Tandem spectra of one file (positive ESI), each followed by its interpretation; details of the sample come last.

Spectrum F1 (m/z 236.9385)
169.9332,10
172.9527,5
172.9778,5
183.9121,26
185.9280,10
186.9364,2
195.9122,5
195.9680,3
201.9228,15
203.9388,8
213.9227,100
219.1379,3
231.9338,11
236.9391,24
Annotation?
Reads as inorganic or metal-containing ion. (p = 0.80). RT = 3.3 min

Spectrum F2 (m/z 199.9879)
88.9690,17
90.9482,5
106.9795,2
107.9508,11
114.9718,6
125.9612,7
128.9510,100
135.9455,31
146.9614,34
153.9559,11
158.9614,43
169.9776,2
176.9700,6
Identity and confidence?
Reads as inorganic or metal-containing ion. (p = 0.80). RT = 3.3 min

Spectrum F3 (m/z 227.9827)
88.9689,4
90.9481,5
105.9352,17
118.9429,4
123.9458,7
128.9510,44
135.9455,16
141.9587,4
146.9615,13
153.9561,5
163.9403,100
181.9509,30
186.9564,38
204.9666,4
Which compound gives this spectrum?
Reads as inorganic or metal-containing ion. (p = 0.80). RT = 3.4 min

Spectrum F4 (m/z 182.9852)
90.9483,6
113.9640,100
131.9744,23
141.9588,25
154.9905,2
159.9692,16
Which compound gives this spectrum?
Reads as inorganic or metal-containing ion. (p = 0.80). RT = 3.4 min

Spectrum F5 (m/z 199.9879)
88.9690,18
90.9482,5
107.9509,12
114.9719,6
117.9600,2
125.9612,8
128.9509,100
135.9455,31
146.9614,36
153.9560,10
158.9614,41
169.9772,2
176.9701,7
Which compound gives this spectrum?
Reads as inorganic or metal-containing ion. (p = 0.80). RT = 3.4 min

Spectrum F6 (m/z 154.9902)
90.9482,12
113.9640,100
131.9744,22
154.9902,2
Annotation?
Reads as inorganic or metal-containing ion. (p = 0.80). RT = 3.4 min

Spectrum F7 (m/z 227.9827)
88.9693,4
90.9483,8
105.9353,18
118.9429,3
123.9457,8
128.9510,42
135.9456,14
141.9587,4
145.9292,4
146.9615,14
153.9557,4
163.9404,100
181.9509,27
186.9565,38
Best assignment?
Reads as inorganic or metal-containing ion. (p = 0.80). RT = 3.5 min

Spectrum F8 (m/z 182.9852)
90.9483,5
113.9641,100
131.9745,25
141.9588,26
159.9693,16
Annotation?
Reads as inorganic or metal-containing ion. (p = 0.80). RT = 3.5 min

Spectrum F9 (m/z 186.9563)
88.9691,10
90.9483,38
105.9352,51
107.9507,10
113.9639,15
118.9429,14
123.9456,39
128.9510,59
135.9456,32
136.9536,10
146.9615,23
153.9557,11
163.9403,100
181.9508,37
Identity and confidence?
Reads as inorganic or metal-containing ion. (p = 0.80). RT = 3.5 min

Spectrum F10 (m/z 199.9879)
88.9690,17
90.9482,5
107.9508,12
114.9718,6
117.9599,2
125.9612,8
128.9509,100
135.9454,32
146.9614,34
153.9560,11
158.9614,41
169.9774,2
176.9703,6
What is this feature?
Reads as inorganic or metal-containing ion. (p = 0.80). RT = 3.5 min

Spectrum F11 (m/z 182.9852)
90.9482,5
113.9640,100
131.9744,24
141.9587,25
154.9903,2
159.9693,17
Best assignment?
Reads as inorganic or metal-containing ion. (p = 0.80). RT = 3.5 min

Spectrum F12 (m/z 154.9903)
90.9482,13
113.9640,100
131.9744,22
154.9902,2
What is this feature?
Reads as inorganic or metal-containing ion. (p = 0.80). RT = 3.6 min

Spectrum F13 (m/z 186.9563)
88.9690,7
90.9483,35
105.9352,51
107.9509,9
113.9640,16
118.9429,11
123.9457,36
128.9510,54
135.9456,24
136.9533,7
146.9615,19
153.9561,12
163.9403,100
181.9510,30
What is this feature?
Reads as inorganic or metal-containing ion. (p = 0.80). RT = 3.6 min

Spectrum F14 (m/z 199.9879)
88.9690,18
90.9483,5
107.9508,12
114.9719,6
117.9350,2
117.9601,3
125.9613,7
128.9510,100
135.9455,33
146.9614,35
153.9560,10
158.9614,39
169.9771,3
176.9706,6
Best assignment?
Reads as inorganic or metal-containing ion. (p = 0.80). RT = 3.6 min

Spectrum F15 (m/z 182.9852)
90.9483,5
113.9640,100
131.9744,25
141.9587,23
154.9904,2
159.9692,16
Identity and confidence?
Reads as inorganic or metal-containing ion. (p = 0.80). RT = 3.6 min

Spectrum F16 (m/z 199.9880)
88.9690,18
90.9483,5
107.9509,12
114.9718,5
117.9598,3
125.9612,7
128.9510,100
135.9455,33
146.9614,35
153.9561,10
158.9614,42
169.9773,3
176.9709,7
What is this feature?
Reads as inorganic or metal-containing ion. (p = 0.80). RT = 3.7 min

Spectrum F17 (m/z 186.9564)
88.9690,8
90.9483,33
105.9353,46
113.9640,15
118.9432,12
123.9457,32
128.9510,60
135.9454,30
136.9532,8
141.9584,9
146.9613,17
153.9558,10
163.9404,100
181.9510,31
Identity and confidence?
Reads as inorganic or metal-containing ion. (p = 0.80). RT = 3.7 min

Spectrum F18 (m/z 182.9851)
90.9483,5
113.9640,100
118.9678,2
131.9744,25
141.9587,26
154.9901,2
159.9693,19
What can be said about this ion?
Reads as inorganic or metal-containing ion. (p = 0.80). RT = 3.7 min

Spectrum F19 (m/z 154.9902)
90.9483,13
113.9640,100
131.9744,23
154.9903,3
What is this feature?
Reads as inorganic or metal-containing ion. (p = 0.80). RT = 3.7 min

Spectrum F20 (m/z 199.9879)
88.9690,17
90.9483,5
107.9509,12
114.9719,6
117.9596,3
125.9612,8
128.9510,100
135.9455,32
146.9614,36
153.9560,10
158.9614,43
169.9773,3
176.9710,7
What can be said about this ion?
Reads as inorganic or metal-containing ion. (p = 0.80). RT = 3.7 min

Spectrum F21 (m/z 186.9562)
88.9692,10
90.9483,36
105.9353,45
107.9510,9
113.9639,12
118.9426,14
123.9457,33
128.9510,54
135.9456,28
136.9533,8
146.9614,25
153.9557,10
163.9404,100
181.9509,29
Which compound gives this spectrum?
Reads as inorganic or metal-containing ion. (p = 0.80). RT = 3.8 min

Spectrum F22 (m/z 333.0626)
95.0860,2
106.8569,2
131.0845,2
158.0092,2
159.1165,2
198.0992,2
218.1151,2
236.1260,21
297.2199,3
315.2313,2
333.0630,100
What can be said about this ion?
Composition C12H14N4NaO4S+; not identified further. This ion alone may not settle the call. RT = 3.8 min

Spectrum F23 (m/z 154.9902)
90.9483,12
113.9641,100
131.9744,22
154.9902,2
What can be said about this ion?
Reads as inorganic or metal-containing ion. (p = 0.80). RT = 3.8 min

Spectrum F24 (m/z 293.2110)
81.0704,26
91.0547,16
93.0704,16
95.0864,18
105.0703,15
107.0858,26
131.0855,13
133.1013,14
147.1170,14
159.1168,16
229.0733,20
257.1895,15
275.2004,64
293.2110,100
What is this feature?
Composition C18H29O3+; not identified further. (p = 1.00). RT = 3.8 min.
Annotated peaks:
  293.2110 precursor
  159.1168 C12H15+
  147.1170 C11H15+
  133.1013 C10H13+
  131.0855 C10H11+
  107.0858 C8H11+
  105.0703 C8H9+
  95.0864 C7H11+
  93.0704 C7H9+
  91.0547 C7H7+
  81.0704 C6H9+

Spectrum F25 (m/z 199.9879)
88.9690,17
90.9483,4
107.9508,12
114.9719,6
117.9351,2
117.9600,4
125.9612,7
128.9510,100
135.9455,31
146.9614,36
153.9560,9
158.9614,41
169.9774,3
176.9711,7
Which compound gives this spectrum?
Reads as inorganic or metal-containing ion. (p = 0.80). RT = 3.8 min

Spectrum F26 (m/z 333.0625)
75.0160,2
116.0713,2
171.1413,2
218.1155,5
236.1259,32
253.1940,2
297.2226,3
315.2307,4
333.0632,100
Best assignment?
Composition C12H14N4NaO4S+; not identified further. This ion alone may not settle the call. RT = 3.9 min

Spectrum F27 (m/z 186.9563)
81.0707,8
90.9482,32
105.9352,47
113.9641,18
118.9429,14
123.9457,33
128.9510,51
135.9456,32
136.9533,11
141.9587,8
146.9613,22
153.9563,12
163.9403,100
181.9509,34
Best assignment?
Reads as inorganic or metal-containing ion. (p = 0.80). RT = 3.9 min

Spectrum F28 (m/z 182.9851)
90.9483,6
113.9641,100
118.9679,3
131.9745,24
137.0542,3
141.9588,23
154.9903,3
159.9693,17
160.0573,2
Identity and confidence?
Reads as inorganic or metal-containing ion. (p = 0.80). RT = 3.9 min

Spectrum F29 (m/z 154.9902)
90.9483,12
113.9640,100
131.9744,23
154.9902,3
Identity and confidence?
Reads as inorganic or metal-containing ion. (p = 0.80). RT = 3.9 min

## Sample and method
Species: Mus musculus
Mass spectrometer: Q Exactive
Study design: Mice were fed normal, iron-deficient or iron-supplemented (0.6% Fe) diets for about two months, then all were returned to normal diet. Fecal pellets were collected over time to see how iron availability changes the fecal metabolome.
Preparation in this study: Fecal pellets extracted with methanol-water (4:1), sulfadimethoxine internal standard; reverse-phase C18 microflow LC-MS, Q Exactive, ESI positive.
Sample: extract: methanol-water (4:1); health: healthy; method: C18 reverse phase, ESI positive, Q Exactive, microflow; time: day 4; material: feces; treatment: iron-supplemented diet (0.6% Fe); diet phase: returned to normal diet
Data set: 09182020 Mouse diet study microflow
